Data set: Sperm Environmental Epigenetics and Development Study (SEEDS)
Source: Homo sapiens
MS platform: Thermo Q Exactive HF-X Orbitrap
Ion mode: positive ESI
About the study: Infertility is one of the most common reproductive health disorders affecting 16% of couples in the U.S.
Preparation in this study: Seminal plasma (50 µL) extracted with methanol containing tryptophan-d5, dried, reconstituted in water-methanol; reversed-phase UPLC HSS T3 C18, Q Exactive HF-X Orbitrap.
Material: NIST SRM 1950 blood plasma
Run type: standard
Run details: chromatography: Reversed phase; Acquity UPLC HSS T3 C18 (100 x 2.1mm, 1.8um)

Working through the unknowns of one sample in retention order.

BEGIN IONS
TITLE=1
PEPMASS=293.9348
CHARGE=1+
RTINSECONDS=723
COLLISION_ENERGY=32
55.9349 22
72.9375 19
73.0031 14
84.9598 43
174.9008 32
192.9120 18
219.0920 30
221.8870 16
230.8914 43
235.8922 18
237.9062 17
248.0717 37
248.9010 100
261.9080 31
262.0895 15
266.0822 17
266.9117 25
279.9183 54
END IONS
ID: Reads as inorganic or metal-containing ion. The spectrum may be mixed.

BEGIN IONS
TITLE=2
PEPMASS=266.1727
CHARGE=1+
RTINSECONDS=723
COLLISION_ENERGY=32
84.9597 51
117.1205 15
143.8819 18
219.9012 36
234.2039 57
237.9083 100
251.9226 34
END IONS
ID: Reads as inorganic or metal-containing ion. The spectrum may be mixed.

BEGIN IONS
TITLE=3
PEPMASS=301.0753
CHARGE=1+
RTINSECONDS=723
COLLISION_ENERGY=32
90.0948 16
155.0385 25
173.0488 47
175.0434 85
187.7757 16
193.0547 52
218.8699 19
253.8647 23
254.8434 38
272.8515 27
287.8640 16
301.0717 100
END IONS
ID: Best ion formula, uncertain: C18H15NaOP+. This ion alone may not settle the call. The spectrum may be mixed.

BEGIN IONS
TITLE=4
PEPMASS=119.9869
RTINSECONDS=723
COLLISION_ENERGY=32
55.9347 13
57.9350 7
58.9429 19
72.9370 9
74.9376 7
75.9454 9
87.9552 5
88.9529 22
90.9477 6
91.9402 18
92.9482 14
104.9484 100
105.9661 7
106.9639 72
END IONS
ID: Reads as inorganic or metal-containing ion. The spectrum may be mixed.

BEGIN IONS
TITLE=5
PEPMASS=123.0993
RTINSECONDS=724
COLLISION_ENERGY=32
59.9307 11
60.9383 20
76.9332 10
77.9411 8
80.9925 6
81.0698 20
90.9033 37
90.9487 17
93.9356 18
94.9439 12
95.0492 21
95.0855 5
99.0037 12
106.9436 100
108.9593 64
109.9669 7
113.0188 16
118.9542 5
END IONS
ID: Not annotated. The spectrum may be mixed.

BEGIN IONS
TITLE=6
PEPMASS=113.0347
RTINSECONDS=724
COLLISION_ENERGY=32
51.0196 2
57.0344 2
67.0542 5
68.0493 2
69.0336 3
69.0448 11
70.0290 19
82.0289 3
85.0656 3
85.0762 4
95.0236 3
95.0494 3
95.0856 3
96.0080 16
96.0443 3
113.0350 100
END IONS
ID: [M+H]+ of C4H4N2O2; best candidate, uncertain: Uracil, O=c1cc[nH]c(=O)[nH]1. The spectrum may be mixed.
Possible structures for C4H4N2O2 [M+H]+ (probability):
Uracil, O=c1cc[nH]c(=O)[nH]1, p=0.64
other, p=0.36
Peak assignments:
m/z 57.0344 C3H5O+ (loss of CN2O)
m/z 69.0448 C3H5N2+ (loss of CO2)
m/z 70.0290 C3H4NO+ (loss of HNCO)
m/z 95.0236 C4H3N2O+ (loss of H2O)
m/z 96.0080 C4H2NO2+ (loss of NH3)
m/z 113.0350 C4H5N2O2+ precursor

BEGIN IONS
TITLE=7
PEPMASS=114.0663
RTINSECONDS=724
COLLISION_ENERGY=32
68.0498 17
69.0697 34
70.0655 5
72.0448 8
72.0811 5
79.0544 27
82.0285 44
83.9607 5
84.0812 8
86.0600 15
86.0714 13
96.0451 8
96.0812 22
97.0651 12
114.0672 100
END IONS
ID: Ion formula C4H8N3O+; adduct and structure open. The spectrum may be mixed.

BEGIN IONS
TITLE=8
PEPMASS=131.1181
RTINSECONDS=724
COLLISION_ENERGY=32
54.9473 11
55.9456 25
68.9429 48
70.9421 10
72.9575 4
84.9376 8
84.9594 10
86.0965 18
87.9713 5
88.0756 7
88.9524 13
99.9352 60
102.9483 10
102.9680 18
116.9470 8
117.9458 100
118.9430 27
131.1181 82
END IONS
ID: Reads as inorganic or metal-containing ion. The spectrum may be mixed.

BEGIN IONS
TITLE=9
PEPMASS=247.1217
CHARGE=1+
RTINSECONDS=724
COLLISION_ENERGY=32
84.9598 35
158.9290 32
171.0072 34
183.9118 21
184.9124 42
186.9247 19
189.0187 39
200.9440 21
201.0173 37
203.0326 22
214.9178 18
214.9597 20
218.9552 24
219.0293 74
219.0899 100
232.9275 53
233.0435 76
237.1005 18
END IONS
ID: Neutral losses: C2H4 to 219.0899. The spectrum may be mixed.

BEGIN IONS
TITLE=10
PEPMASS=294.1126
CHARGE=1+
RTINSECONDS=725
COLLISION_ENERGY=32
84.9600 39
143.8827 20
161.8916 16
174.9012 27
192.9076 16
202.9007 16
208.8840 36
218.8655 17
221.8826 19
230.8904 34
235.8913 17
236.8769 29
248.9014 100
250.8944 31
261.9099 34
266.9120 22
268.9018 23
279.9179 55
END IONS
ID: Likely iron adduct ion: FeC11H26O5+. A better scan would help confirm this. The spectrum may be mixed.

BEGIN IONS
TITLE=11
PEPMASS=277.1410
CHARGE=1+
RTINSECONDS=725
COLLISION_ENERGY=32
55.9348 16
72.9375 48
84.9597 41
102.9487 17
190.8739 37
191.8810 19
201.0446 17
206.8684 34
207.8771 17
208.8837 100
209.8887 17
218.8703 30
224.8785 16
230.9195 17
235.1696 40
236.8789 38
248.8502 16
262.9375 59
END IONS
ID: Reads as inorganic or metal-containing ion.

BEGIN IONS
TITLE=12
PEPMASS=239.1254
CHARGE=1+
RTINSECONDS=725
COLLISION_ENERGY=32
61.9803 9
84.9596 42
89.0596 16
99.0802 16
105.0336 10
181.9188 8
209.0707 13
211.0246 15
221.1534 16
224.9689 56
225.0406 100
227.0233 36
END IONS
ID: Reads as siloxane background ion. The spectrum may be mixed.

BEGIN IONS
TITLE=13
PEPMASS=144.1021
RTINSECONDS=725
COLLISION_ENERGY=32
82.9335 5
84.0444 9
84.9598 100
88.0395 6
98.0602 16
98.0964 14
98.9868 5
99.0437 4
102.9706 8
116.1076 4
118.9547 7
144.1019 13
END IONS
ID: Ion formula C7H14NO2+; adduct and structure open. Much of the strong signal is not assigned to this ion.

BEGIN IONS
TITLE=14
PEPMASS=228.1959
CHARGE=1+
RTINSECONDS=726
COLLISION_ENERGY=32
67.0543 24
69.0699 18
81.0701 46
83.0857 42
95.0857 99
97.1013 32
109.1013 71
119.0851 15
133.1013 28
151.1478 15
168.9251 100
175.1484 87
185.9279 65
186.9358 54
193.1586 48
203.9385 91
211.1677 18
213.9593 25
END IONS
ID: Ion formula C13H26NO2+; adduct and structure open.
Peak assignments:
m/z 67.0543 C5H7+ (loss of C8H19NO2)
m/z 69.0699 C5H9+ (loss of C8H17NO2)
m/z 81.0701 C6H9+ (loss of C7H17NO2)
m/z 83.0857 C6H11+ (loss of C7H15NO2)
m/z 95.0857 C7H11+ (loss of C6H15NO2)
m/z 97.1013 C7H13+ (loss of C6H13NO2)
m/z 109.1013 C8H13+ (loss of C5H13NO2)
m/z 119.0851 C9H11+ (loss of C4H15NO2)
m/z 133.1013 C10H13+ (loss of C3H13NO2)
m/z 151.1478 C11H19+ (loss of C2H7NO2)
m/z 175.1484 C13H19+ (loss of 2 H2O + NH3)
m/z 193.1586 C13H21O+ (loss of H2O + NH3)

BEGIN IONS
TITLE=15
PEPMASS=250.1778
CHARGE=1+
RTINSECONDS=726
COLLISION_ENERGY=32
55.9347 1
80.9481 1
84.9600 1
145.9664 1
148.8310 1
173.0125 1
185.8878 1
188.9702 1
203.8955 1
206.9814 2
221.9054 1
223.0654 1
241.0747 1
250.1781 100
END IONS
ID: Ion formula C13H25NNaO2+; adduct and structure open. This ion alone may not settle the call.

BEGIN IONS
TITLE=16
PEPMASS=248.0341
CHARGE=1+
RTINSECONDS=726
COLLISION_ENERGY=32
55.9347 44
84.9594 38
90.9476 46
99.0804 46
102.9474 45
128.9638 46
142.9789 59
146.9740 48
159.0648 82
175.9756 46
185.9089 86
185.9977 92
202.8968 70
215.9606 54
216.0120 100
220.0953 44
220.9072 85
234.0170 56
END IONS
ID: Reads as inorganic or metal-containing ion.

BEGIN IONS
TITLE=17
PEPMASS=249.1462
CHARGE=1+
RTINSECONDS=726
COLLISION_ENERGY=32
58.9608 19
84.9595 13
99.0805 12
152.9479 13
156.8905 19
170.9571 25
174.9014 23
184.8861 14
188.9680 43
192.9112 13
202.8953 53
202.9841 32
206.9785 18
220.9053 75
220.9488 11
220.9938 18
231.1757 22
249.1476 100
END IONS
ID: Reads as inorganic or metal-containing ion. The spectrum may be mixed.

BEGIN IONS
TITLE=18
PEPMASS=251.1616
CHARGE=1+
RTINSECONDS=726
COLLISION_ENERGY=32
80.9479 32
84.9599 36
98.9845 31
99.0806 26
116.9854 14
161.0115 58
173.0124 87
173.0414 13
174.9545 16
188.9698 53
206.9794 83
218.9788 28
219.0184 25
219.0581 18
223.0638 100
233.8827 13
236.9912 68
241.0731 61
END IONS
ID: Best ion formula, uncertain: C13H24NaO3+. This ion alone may not settle the call. Much of the strong signal is not assigned to this ion. The spectrum may be mixed.

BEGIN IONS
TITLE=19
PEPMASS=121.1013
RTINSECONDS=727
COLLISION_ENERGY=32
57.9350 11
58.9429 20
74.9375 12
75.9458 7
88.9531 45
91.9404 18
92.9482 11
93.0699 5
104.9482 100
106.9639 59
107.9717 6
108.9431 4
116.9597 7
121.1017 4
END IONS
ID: Ion formula C9H13+; adduct and structure open. May be an in-source fragment. Much of the strong signal is not assigned to this ion. The spectrum may be mixed.

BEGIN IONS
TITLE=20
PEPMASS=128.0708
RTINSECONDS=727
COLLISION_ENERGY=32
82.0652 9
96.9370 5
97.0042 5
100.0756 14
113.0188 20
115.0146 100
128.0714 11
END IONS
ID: Ion formula C6H10NO2+; adduct and structure open. A better scan would help confirm this. Much of the strong signal is not assigned to this ion.

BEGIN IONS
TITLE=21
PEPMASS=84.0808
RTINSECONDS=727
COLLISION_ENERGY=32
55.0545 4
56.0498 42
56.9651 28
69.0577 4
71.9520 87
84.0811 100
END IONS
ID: Ion formula C5H10N+; adduct and structure open. The spectrum may be mixed.

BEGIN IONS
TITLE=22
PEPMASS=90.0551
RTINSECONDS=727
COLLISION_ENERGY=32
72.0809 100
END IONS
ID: Best ion formula, uncertain: C3H8NO2+. Much of the strong signal is not assigned to this ion. The spectrum may be mixed.

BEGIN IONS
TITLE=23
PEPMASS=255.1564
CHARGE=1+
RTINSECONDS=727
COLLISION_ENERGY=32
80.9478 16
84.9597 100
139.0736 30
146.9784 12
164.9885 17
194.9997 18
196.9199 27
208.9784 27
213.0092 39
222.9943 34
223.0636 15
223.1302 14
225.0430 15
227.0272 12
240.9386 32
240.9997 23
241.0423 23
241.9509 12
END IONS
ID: Not annotated. The spectrum may be mixed.

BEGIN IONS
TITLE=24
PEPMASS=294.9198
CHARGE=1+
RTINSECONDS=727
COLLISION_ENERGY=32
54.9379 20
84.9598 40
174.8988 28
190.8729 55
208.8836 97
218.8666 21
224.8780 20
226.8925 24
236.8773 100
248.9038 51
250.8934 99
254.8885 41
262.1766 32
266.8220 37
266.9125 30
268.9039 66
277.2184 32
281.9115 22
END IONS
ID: Reads as inorganic or metal-containing ion. The spectrum may be mixed.

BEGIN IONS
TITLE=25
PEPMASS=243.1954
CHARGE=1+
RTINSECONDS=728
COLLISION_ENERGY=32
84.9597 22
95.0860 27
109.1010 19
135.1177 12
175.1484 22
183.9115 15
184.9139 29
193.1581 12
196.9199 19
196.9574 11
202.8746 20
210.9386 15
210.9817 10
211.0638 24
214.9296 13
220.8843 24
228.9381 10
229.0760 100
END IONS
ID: Ion formula C14H27O3+; adduct and structure open. A better scan would help confirm this. Much of the strong signal is not assigned to this ion. The spectrum may be mixed.
